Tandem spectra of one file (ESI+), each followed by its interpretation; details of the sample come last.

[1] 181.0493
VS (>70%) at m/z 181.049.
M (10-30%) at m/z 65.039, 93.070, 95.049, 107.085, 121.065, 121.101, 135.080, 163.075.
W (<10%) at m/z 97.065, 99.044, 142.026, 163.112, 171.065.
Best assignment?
Mass differences fit C3H2O3 to 95.049. Fragments with one fitting formula: 121.065 C8H9O+, 99.044 C5H7O2+, 95.049 C6H7O+, 93.070 C7H9+, 65.039 C5H5+. No formula scored well. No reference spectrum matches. RT 4.3 min.

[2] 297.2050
VS (>70%) at m/z 125.096 [C8H13O+ (loss of C9H16O3)].
M (10-30%) at m/z 69.034 [C4H5O+], 81.070 [C6H9+], 107.085 [C8H11+ (loss of C9H18O4)], 111.081 [C7H11O+ (loss of C10H18O3)], 139.075 [C8H11O2+ (loss of C9H18O2)], 153.091 [C9H13O2+ (loss of C8H16O2)].
W (<10%) at m/z 93.070 [C7H9+], 95.086 [C7H11+], 109.065 [C7H9O+ (loss of C10H20O3)], 109.101 [C8H13+ (loss of C9H16O4)], 123.080 [C8H11O+ (loss of C9H18O3)], 125.059 [C7H9O2+ (loss of C10H20O2)], 209.118 [C12H17O3+ (loss of C5H12O)].
Best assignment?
Best ion formula, uncertain: C17H29O4+. RT 4.4 min.

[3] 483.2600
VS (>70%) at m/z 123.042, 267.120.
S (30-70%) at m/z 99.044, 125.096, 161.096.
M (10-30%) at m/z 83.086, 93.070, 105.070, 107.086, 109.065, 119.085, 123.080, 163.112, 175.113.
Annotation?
Fragments with one fitting formula: 163.112 C11H15O+, 125.096 C8H13O+, 123.080 C8H11O+, 119.085 C9H11+, 109.065 C7H9O+, 107.086 C8H11+, 105.070 C8H9+, 99.044 C5H7O2+, 93.070 C7H9+, 83.086 C6H11+. No formula scored well. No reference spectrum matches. RT 4.4 min.

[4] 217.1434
VS (>70%) at m/z 97.101 [C7H13+ (loss of C4H8O4)], 217.142 [C11H21O4+ (precursor)].
S (30-70%) at m/z 55.055 [C4H7+ (loss of C7H14O4)], 79.054 [C6H7+ (loss of C5H14O4)], 83.086 [C6H11+ (loss of C5H10O4)], 107.085 [C8H11+ (loss of C3H10O4)], 125.096 [C8H13O+ (loss of C3H8O3)].
M (10-30%) at m/z 57.034 [C3H5O+ (loss of C8H16O3)], 67.055 [C5H7+ (loss of C6H14O4)], 69.070 [C5H9+ (loss of C6H12O4)], 81.070 [C6H9+ (loss of C5H12O4)], 159.117.
W (<10%) at m/z 69.034 [C4H5O+ (loss of C7H16O3)], 157.101.
What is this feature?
A weak lead: MG 8:0;O, C11H22O5, [M+H-H2O]+. RT 4.4 min.

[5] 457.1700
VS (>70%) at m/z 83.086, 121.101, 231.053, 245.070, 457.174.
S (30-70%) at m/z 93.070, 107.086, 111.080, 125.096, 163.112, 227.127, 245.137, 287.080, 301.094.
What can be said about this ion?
Fragments with one fitting formula: 163.112 C11H15O+, 125.096 C8H13O+, 121.101 C9H13+, 111.080 C7H11O+, 107.086 C8H11+, 93.070 C7H9+, 83.086 C6H11+. No formula scored well. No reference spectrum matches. RT 4.4 min.

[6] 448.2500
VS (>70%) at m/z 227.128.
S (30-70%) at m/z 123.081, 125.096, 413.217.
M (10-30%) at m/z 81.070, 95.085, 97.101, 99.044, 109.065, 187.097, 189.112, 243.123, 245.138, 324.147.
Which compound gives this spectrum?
Fragments with one fitting formula: 125.096 C8H13O+, 123.081 C8H11O+, 109.065 C7H9O+, 99.044 C5H7O2+, 97.101 C7H13+, 95.085 C7H11+, 81.070 C6H9+. No formula scored well. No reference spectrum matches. RT 4.4 min.

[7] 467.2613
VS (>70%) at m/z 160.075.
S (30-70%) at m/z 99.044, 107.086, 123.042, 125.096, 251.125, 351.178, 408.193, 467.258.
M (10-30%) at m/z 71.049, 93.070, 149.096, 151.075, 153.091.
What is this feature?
Fragments with one fitting formula: 149.096 C10H13O+, 125.096 C8H13O+, 107.086 C8H11+, 99.044 C5H7O2+, 93.070 C7H9+, 71.049 C4H7O+. No formula scored well. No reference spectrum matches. RT 4.4 min.

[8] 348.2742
VS (>70%) at m/z 99.044 [C5H7O2+], 224.128, 267.120.
S (30-70%) at m/z 81.070 [C6H9+], 95.085 [C7H11+], 107.085 [C8H11+], 109.101 [C8H13+], 121.101 [C9H13+], 125.096 [C8H13O+], 127.112 [C8H15O+], 133.101 [C10H13+], 135.080 [C9H11O+], 145.101 [C11H13+], 149.096 [C10H13O+ (loss of C8H25NO4)].
Annotation?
Best ion formula, uncertain: C18H38NO5+. A better scan would help confirm this. RT 4.4 min.

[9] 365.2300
VS (>70%) at m/z 365.231 [C21H33O5+ (precursor)].
M (10-30%) at m/z 71.049 [C4H7O+], 93.070 [C7H9+], 95.086 [C7H11+], 107.085 [C8H11+], 109.101 [C8H13+], 119.086 [C9H11+], 123.080 [C8H11O+], 125.096 [C8H13O+], 127.112 [C8H15O+], 135.081 [C9H11O+], 149.096 [C10H13O+], 193.122 [C12H17O2+ (loss of C9H16O3)], 273.185 [C18H25O2+ (loss of C3H8O3)].
What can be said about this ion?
Best ion formula, uncertain: C21H33O5+. RT 4.4 min.

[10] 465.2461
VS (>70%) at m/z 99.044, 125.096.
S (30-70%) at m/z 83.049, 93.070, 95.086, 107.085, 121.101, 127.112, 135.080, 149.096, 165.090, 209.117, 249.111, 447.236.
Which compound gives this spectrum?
Mass differences fit H2O to 447.236. Tentative formulas, best first: C25H37O8+, score 0.63. If C25H37O8+: fragment formulas: 447.236 C25H35O7+, 209.117 C12H17O3+, 165.090 C10H13O2+, 149.096 C10H13O+, 135.080 C9H11O+, 127.112 C8H15O+, 125.096 C8H13O+, 121.101 C9H13+, 107.085 C8H11+, 99.044 C5H7O2+, 95.086 C7H11+, 93.070 C7H9+, 83.049 C5H7O+. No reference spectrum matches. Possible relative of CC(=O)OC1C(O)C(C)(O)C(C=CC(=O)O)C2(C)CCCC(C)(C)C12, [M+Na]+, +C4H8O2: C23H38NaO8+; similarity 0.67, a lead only. RT 4.4 min.

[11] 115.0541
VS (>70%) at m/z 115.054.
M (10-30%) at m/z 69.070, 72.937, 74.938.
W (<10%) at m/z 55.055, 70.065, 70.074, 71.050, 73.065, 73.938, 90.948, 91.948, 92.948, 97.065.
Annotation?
No formula scored well. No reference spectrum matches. RT 4.4 min.

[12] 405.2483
VS (>70%) at m/z 93.070 [C7H9+], 125.096 [C8H13O+].
S (30-70%) at m/z 81.070 [C6H9+], 95.049 [C6H7O+], 95.085 [C7H11+], 97.101 [C7H13+], 99.044 [C5H7O2+], 107.085 [C8H11+], 109.065 [C7H9O+], 111.080 [C7H11O+], 121.101 [C9H13+], 123.080 [C8H11O+], 135.080 [C9H11O+], 163.112 [C11H15O+].
Best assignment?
C20H37O8+; most likely C20H36O8 as [M+H]+. No structure assigned. RT 4.4 min.

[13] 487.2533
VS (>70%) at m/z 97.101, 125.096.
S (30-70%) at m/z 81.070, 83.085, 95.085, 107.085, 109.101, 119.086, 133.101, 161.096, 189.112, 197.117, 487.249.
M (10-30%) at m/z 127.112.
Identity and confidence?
Tentative formulas, best first: C24H39O10+, score 0.88. If C24H39O10+: main product ions: 197.117 C11H17O3+, 189.112 C9H17O4+, 161.096 C11H13O+, 133.101 C10H13+, 127.112 C8H15O+, 125.096 C8H13O+, 119.086 C9H11+, 109.101 C8H13+, 107.085 C8H11+, 97.101 C7H13+, 95.085 C7H11+, 83.085 C6H11+, 81.070 C6H9+. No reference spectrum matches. RT 4.4 min.

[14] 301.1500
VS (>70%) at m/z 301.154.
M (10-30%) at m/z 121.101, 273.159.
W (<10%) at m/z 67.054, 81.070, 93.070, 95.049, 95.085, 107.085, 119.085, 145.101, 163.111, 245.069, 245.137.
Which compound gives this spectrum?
Fragments with one fitting formula: 163.111 C11H15O+, 145.101 C11H13+, 119.085 C9H11+, 95.085 C7H11+, 95.049 C6H7O+, 93.070 C7H9+, 81.070 C6H9+, 67.054 C5H7+. No formula scored well. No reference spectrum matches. RT 4.4 min.

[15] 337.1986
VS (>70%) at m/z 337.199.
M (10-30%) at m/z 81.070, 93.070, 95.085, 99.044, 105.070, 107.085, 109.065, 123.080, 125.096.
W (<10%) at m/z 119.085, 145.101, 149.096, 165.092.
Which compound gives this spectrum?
Fragments with one fitting formula: 145.101 C11H13+, 125.096 C8H13O+, 123.080 C8H11O+, 119.085 C9H11+, 109.065 C7H9O+, 107.085 C8H11+, 105.070 C8H9+, 99.044 C5H7O2+, 95.085 C7H11+, 93.070 C7H9+, 81.070 C6H9+. Tentative formulas, best first: C17H30NaO5+, score 0.16. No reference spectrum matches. RT 4.5 min.

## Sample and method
Organism: Homo sapiens
MS platform: Q Exactive
This injection: extract: ethanol-water (9:1); time: visit 1; method: C18 reverse phase, positive mode, Q Exactive; treatment: sleep restriction/sleep loss; material: stool
Title: ONR Primary - Stool
